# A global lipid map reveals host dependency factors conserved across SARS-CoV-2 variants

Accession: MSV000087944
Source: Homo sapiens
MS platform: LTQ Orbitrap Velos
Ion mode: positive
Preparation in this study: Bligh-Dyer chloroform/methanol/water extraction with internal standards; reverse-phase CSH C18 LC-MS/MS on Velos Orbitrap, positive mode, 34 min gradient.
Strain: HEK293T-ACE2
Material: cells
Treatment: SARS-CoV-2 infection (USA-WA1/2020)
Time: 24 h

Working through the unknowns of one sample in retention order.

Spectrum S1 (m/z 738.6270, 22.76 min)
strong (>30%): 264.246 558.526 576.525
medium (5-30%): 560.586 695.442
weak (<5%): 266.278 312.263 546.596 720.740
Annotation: Likely the lipid HexCer 38:1;O2 (C44H85NO8, [M+H-H2O]+). A better scan would help confirm this.
Assigned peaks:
- 558.526 = C37H68NO2+

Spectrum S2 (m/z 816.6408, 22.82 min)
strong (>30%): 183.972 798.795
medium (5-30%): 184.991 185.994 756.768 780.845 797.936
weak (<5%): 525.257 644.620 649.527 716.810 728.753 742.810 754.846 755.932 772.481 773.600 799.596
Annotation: Ion formula probably C46H89NO8P+. The selected precursor is its M+2 isotope peak.

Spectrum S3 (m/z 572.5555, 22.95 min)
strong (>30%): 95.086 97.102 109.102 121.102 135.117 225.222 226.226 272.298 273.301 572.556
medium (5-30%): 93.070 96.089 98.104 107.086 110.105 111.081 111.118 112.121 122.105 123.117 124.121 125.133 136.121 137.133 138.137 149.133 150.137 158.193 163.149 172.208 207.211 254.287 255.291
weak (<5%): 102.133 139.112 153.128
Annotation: By mass alone: 163.149 C12H19+, 149.133 C11H17+, 137.133 C10H17+, 135.117 C10H15+, 125.133 C9H17+, 123.117 C9H15+, 121.102 C9H13+, 111.118 C8H15+, 111.081 C7H11O+, 109.102 C8H13+, 107.086 C8H11+, 97.102 C7H13+, 95.086 C7H11+, 93.070 C7H9+. No formula scored well. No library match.

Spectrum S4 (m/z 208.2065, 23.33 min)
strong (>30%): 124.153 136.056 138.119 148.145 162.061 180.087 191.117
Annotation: Ion formula probably C14H26N+. Some main peaks are unassigned, so the spectrum may be mixed.

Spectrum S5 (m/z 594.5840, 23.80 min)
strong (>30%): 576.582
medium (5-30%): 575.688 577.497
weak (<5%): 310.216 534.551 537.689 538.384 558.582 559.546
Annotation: Ion formula probably C38H76NO3+.

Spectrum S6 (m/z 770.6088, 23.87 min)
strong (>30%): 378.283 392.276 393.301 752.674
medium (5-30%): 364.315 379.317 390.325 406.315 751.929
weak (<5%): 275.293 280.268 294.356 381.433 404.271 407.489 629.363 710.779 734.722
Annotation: Ion formula probably C44H85NO7P+.

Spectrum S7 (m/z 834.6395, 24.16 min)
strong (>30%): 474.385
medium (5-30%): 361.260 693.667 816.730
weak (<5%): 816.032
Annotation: Composition C49H89NO7P+; not identified further. A better scan would help confirm this.

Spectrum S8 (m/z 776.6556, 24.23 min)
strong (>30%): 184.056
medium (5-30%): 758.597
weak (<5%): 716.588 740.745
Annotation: Ion formula probably C44H91NO7P+. Another ion of the same compound would help confirm this.
